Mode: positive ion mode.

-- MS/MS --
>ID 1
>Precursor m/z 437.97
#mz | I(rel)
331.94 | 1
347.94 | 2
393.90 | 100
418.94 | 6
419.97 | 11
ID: Reads as inorganic or metal-containing ion. This scan alone may not settle the call. Confidence 0.78. It comes off at 10.8 min. Energy setting: 35.

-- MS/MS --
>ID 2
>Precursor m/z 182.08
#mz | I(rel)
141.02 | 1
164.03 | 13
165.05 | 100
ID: Ion formula probably C9H12NO3+. It comes off at 10.8 min. Energy setting: 35.

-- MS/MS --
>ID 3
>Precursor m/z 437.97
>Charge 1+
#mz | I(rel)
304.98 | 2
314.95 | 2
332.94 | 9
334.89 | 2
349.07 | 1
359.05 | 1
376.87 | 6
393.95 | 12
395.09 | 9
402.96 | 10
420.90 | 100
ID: Reads as inorganic or metal-containing ion. This scan alone may not settle the call. Confidence 0.77. It comes off at 10.9 min. Energy setting: 35.

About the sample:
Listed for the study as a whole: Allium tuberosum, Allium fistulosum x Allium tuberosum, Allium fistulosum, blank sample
Acquired on: LTQ-FT (Thermo Fisher Scientific)
Sample metadata: tissue: leaf; organism: Allium tuberosum; cultivar: Kinumidori
Title: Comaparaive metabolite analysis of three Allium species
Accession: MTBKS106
